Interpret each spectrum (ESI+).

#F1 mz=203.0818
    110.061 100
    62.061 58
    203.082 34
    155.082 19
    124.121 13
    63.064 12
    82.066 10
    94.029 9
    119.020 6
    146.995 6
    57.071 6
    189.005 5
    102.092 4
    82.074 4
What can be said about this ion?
Best ion formula, uncertain: C11H11N2O2+. May be an in-source fragment. Eluted at 290 s.

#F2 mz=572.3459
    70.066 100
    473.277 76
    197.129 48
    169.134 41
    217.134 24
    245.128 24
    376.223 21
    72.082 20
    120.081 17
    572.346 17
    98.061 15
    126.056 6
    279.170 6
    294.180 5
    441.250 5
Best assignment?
Tentatively CC(C)CC(NC(=O)C(Cc1ccccc1)NC(=O)C1CCCN1C(=O)C1CCCN1C(=O)C(N)C(C)C)C(=O)O or a related isomer (C30H45N5O6, [M+H]+). (p = 0.52). Eluted at 196 s.
Peak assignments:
  572.346: C30H46N5O6+ precursor
  473.277: C25H37N4O5+ (loss of C5H9NO)
  441.250: C24H33N4O4+ (loss of C6H13NO2)
  245.128: C12H15N5O+•
  217.134: C13H17N2O+
  197.129: C10H17N2O2+
  169.134: C9H17N2O+
  126.056: C6H8NO2+
  120.081: C8H10N+
  98.061: C5H8NO+
  72.082: C4H10N+
  70.066: C4H8N+
Candidates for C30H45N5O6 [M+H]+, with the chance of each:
  CC(C)CC(NC(=O)C(Cc1ccccc1)NC(=O)C1CCCN1C(=O)C1CCCN1C(=O)C(N)C(C)C)C(=O)O, p=36%
  something else, p=64%

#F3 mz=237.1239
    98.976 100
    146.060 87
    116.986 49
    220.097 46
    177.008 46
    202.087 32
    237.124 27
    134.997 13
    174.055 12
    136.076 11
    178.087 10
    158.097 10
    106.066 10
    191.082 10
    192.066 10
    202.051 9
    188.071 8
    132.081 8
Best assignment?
The ion is C12H17N2O3+. (p = 0.99). Eluted at 231 s.
Peak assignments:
  237.124: C12H17N2O3+ precursor
  220.097: C12H14NO3+ (loss of NH3)
  202.087: C12H12NO2+ (loss of H2O + NH3)
  192.066: C10H10NO3+ (loss of C2H7N)
  191.082: C10H11N2O2+ (loss of C2H6O)
  188.071: C11H10NO2+ (loss of CH7NO)
  178.087: C10H12NO2+ (loss of C2H5NO)
  174.055: C10H8NO2+ (loss of C2H9NO)
  158.097: C11H12N+ (loss of CH5NO3)
  146.060: C9H8NO+ (loss of C3H9NO2)
  136.076: C8H10NO+ (loss of C4H7NO2)
  132.081: C9H10N+ (loss of C3H7NO3)
  106.066: C7H8N+ (loss of C5H9NO3)

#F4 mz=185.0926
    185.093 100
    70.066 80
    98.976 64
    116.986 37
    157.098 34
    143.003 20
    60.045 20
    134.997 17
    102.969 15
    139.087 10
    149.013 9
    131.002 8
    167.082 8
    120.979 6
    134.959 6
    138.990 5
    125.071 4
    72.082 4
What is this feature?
C8H13N2O3+; most likely C8H12N2O3 as [M+H]+. No structure assigned. Eluted at 90 s.

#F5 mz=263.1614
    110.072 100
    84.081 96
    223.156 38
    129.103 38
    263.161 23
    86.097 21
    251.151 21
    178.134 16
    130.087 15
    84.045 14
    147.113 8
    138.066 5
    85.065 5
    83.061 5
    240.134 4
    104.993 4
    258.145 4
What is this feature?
Low-mass fragments fit 147.113 C6H15N2O2+, 138.066 C6H8N3O+, 130.087 C6H12NO2+, 129.103 C6H13N2O+, 110.072 C5H8N3+, 86.097 C5H12N+, 84.081 C5H10N+, 84.045 C4H6NO+. Eluted at 42 s.

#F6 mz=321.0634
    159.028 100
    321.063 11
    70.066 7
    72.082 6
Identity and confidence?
[M+Na]+ of C11H14N4O4S; best candidate, uncertain: 5'-Methylthioinosine, CSCC1OC(n2cnc3c(=O)[nH]cnc32)C(O)C1O. (p = 0.54). Eluted at 315 s.
Peak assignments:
  321.063: C11H14N4NaO4S+ precursor
  159.028: C5H4N4NaO+ (loss of C6H10O3S)
  72.082: C4H10N+
  70.066: C4H8N+
Candidates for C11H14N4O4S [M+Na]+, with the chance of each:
  5'-Methylthioinosine, CSCC1OC(n2cnc3c(=O)[nH]cnc32)C(O)C1O, p=54%
  CC1(n2cnc3c(=O)[nH]cnc32)OC(CO)C(O)C1S, p=5%
  CSC1OC(Cn2cnc3c(=O)[nH]cnc32)C(O)C1O, p=4%
  something else, p=37%

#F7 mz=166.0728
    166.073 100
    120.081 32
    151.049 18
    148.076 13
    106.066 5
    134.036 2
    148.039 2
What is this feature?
Best ion formula, uncertain: C6H8N5O+. Eluted at 73 s.

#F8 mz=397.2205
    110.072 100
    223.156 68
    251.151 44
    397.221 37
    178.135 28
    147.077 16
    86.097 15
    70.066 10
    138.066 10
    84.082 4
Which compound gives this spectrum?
Tentatively CC(C)CC(NC(=O)C(N)Cc1cnc[nH]1)C(=O)NC(CCC(N)=O)C(=O)O or a related isomer (C17H28N6O5, [M+H]+). (p = 0.52). Eluted at 56 s.
Peak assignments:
  397.221: C17H29N6O5+ precursor
  251.151: C12H19N4O2+ (loss of C5H10N2O3)
  223.156: C11H19N4O+ (loss of C6H10N2O4)
  178.135: C10H16N3+
  147.077: C5H11N2O3+
  138.066: C6H8N3O+
  110.072: C5H8N3+
  86.097: C5H12N+
  84.082: C5H10N+
  70.066: C4H8N+
Candidates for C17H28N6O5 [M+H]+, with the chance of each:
  CC(C)CC(NC(=O)C(N)Cc1cnc[nH]1)C(=O)NC(CCC(N)=O)C(=O)O, p=10%
  CCC(C)C(NC(=O)C(N)Cc1cnc[nH]1)C(=O)NC(CCC(N)=O)C(=O)O, p=4%
  something else, p=86%

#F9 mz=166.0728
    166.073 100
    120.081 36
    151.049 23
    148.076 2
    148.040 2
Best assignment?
Best ion formula, uncertain: C6H8N5O+. Eluted at 93 s.

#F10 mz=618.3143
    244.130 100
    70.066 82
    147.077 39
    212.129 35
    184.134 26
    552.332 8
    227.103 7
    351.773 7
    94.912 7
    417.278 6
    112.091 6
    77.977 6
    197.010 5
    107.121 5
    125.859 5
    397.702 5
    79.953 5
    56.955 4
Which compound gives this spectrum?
Best ion formula, uncertain: C30H44N5O9+. This ion alone may not settle the call. (p = 0.70). Eluted at 330 s.
Peak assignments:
  244.130: C10H18N3O4+
  227.103: C10H15N2O4+
  212.129: C11H18NO3+
  184.134: C10H18NO2+
  147.077: C5H11N2O3+
  70.066: C4H8N+

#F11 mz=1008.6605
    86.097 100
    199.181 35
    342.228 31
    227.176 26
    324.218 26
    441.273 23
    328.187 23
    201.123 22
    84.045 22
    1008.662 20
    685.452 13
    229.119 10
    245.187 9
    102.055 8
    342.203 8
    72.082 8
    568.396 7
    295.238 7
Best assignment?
C51H90N7O13+; most likely C51H89N7O13 as [M+H]+. No structure assigned. (p = 0.94). Eluted at 291 s.
Peak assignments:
  1008.662: C51H90N7O13+ precursor
  441.273: C21H37N4O6+
  342.228: C18H32NO5+
  342.203: C16H28N3O5+
  328.187: C15H26N3O5+
  324.218: C18H30NO4+
  295.238: C17H31N2O2+
  245.187: C12H25N2O3+
  229.119: C10H17N2O4+
  227.176: C12H23N2O2+
  199.181: C11H23N2O+
  102.055: C4H8NO2+
  86.097: C5H12N+
  84.045: C4H6NO+
  72.082: C4H10N+
Candidates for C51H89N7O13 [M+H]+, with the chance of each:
  Surfactin A, CC(C)CCCCCCCC1CC(=O)NC(CCC(=O)O)C(=O)NC(CC(C)C)C(=O)NC(CC(C)C)C(=O)NC(C(C)C)C(=O)NC(CC(=O)O)C(=O)NC(CC(C)C)C(=O)NC(CC(C)C)C(=O)O1, p=30%
  CCC(C)CCCCCCC1CC(=O)NC(CCC(=O)O)C(=O)NC(CC(C)C)C(=O)NC(CC(C)C)C(=O)NC(C(C)C)C(=O)NC(CC(=O)O)C(=O)NC(CC(C)C)C(=O)NC(C(C)CC)C(=O)O1, p=16%
  CCC(C)CCCCCCC1CC(=O)NC(CCC(=O)O)C(=O)NC(CC(C)C)C(=O)NC(CC(C)C)C(=O)NC(C(C)C)C(=O)NC(CC(=O)O)C(=O)NC(CC(C)C)C(=O)NC(CC(C)C)C(=O)O1, p=16%
  CCC(C)C1NC(=O)C(CC(C)C)NC(=O)C(CC(=O)O)NC(=O)C(C(C)C)NC(=O)C(CC(C)C)NC(=O)C(CC(C)C)NC(=O)C(CCC(=O)O)NC(=O)CC(CCCCCCCC(C)C)OC1=O, p=13%
  something else, p=25%

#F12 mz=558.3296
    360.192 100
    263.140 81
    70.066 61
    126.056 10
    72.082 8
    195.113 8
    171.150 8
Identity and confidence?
Tentatively CC(C)C(N)C(=O)NC(C(=O)N1CCCC1C(=O)N1CCCC1C(=O)NC(Cc1ccccc1)C(=O)O)C(C)C or a related isomer (C29H43N5O6, [M+H]+). (p = 0.66). Eluted at 325 s.
Peak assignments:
  360.192: C19H26N3O4+ (loss of C10H18N2O2)
  263.140: C14H19N2O3+
  195.113: C10H15N2O2+
  171.150: C9H19N2O+
  126.056: C6H8NO2+
  72.082: C4H10N+
  70.066: C4H8N+
Candidates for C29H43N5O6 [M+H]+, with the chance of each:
  CC(C)C(N)C(=O)NC(C(=O)N1CCCC1C(=O)N1CCCC1C(=O)NC(Cc1ccccc1)C(=O)O)C(C)C, p=66%
  something else, p=34%

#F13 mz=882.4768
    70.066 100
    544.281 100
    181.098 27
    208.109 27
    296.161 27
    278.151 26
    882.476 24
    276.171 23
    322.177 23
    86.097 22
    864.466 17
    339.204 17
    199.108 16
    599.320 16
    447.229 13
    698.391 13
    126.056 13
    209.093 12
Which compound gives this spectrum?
Precursor loses H2O to 864.466. Low-mass fragments fit 126.056 C6H8NO2+, 86.097 C5H12N+. Eluted at 49 s.

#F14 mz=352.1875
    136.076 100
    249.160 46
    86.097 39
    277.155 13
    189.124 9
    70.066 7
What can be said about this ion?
Tentatively Tyr-Leu-Gly, CC(C)CC(NC(=O)C(N)Cc1ccc(O)cc1)C(=O)NCC(=O)O or a related isomer (C17H25N3O5, [M+H]+). (p = 0.53). Eluted at 259 s.
Peak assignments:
  277.155: C15H21N2O3+ (loss of C2H5NO2)
  249.160: C14H21N2O2+ (loss of C3H5NO3)
  189.124: C8H17N2O3+ (loss of C9H9NO2)
  136.076: C8H10NO+
  86.097: C5H12N+
  70.066: C4H8N+
Candidates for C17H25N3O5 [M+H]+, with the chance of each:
  Tyr-Leu-Gly, CC(C)CC(NC(=O)C(N)Cc1ccc(O)cc1)C(=O)NCC(=O)O, p=40%
  Tyr-Ile-Gly, CCC(C)C(NC(=O)C(N)Cc1ccc(O)cc1)C(=O)NCC(=O)O, p=11%
  something else, p=49%

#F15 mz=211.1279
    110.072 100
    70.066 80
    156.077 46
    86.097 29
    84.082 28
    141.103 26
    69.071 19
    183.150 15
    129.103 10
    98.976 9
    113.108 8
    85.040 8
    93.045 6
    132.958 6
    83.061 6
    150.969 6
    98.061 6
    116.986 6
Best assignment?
Low-mass fragments fit 113.108 C6H13N2+, 93.045 C5H5N2+, 86.097 C5H12N+, 84.082 C5H10N+, 83.061 C4H7N2+. Eluted at 61 s.

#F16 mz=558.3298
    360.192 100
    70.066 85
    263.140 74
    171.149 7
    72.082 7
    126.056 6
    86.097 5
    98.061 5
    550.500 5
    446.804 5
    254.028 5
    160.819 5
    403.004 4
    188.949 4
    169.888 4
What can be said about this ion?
Tentatively CC(C)C(N)C(=O)NC(C(=O)N1CCCC1C(=O)N1CCCC1C(=O)NC(Cc1ccccc1)C(=O)O)C(C)C or a related isomer (C29H43N5O6, [M+H]+). (p = 0.53). Eluted at 304 s.
Peak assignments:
  360.192: C19H26N3O4+ (loss of C10H18N2O2)
  263.140: C14H19N2O3+
  171.149: C9H19N2O+
  126.056: C6H8NO2+
  98.061: C5H8NO+
  86.097: C5H12N+
  72.082: C4H10N+
  70.066: C4H8N+
Candidates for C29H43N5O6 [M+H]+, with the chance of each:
  CC(C)C(N)C(=O)NC(C(=O)N1CCCC1C(=O)N1CCCC1C(=O)NC(Cc1ccccc1)C(=O)O)C(C)C, p=45%
  something else, p=55%

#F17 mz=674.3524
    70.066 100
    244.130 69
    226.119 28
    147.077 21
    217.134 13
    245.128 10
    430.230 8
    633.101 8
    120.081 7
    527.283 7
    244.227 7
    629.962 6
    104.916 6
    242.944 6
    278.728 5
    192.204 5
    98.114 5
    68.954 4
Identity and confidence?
Tentatively CC(C)C(NC(=O)C(CO)NC(=O)C(CCC(N)=O)NC(=O)C1CCCN1C(=O)C1CCCN1C(=O)C(N)Cc1ccccc1)C(=O)O or a related isomer (C32H47N7O9, [M+H]+). (p = 0.52). Eluted at 315 s.
Peak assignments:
  527.283: C23H39N6O8+ (loss of C9H9NO)
  430.230: C18H32N5O7+
  244.227: C14H30NO2+
  244.130: C10H18N3O4+
  226.119: C10H16N3O3+
  217.134: C13H17N2O+
  147.077: C5H11N2O3+
  120.081: C8H10N+
  70.066: C4H8N+
Candidates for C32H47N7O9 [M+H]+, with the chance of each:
  CC(C)C(NC(=O)C(CO)NC(=O)C(CCC(N)=O)NC(=O)C1CCCN1C(=O)C1CCCN1C(=O)C(N)Cc1ccccc1)C(=O)O, p=18%
  CC(N)C(=O)NC(C(=O)N1CCCC1C(=O)NC(Cc1ccc(O)cc1)C(=O)N1CCCC1C(=O)NC(CCC(N)=O)C(=O)O)C(C)C, p=5%
  CC(C)C(NC(=O)C1CCCN1C(=O)C(N)Cc1ccccc1)C(=O)NC(CO)C(=O)N1CCCC1C(=O)NC(CCC(N)=O)C(=O)O (in silico), p=4%
  something else, p=73%

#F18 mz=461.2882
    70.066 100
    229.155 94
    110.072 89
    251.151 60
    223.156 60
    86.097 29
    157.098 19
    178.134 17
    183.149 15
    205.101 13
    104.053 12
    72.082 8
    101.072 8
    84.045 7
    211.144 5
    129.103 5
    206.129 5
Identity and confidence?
Low-mass fragments fit 157.098 C7H13N2O2+, 110.072 C5H8N3+, 101.072 C4H9N2O+, 86.097 C5H12N+, 84.045 C4H6NO+. Eluted at 354 s.

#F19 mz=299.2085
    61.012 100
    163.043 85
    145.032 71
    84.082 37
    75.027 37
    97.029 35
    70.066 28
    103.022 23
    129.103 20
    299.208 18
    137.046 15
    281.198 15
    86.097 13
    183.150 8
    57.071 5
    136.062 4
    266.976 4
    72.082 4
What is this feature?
The ion is C14H27N4O3+. A better scan would help confirm this. Eluted at 314 s.

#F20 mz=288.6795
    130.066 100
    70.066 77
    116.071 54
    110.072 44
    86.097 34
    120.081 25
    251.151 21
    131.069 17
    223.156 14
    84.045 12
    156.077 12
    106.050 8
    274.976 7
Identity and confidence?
Low-mass fragments fit 86.097 C5H12N+. Eluted at 351 s.

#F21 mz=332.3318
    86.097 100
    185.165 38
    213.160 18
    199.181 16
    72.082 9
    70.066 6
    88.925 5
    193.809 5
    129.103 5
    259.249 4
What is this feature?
The ion is C23H42N+. A better scan would help confirm this. (p = 0.96). Eluted at 225 s.
Peak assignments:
  86.097: C5H12N+
  72.082: C4H10N+
  70.066: C4H8N+

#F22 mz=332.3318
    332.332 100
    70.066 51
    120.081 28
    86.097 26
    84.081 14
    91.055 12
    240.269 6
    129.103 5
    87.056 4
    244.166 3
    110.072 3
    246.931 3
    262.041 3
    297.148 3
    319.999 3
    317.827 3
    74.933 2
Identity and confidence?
Best ion formula, uncertain: C23H42N+. (p = 0.87). Eluted at 346 s.
Peak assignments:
  332.332: C23H42N+ precursor
  240.269: C16H34N+ (loss of C7H8)
  120.081: C8H10N+
  91.055: C7H7+
  86.097: C5H12N+
  84.081: C5H10N+
  70.066: C4H8N+

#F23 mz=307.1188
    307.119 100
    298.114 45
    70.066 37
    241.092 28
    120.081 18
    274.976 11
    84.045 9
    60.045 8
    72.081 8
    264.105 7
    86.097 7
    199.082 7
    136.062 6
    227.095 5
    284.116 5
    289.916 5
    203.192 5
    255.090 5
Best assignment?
Low-mass fragments fit 136.062 C5H6N5+, 120.081 C8H10N+, 86.097 C5H12N+, 84.045 C4H6NO+, 72.081 C4H10N+. Eluted at 302 s.

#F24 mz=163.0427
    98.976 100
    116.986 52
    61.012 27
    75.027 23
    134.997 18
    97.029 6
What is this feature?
Best ion formula, uncertain: C6H11O3S+. Much of the strong signal is not assigned to this ion. Eluted at 316 s.

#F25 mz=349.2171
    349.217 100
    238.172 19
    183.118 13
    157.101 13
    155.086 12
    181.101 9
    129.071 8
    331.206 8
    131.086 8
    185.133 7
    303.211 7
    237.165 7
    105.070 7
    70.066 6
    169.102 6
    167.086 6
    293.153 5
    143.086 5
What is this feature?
Precursor loses H2O to 331.206, CH2O2 to 303.211. Low-mass fragments fit 169.102 C13H13+, 157.101 C12H13+, 155.086 C12H11+, 143.086 C11H11+, 131.086 C10H11+, 129.071 C10H9+, 105.070 C8H9+. Eluted at 197 s.

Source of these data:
Organism or sample type: Pseudomonas vranovensis
Mass spectrometer: Q Exactive
Preparation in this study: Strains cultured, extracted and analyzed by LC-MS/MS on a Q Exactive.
Strain: T-26
Title: Tiny Earth JGI strains Batch 1
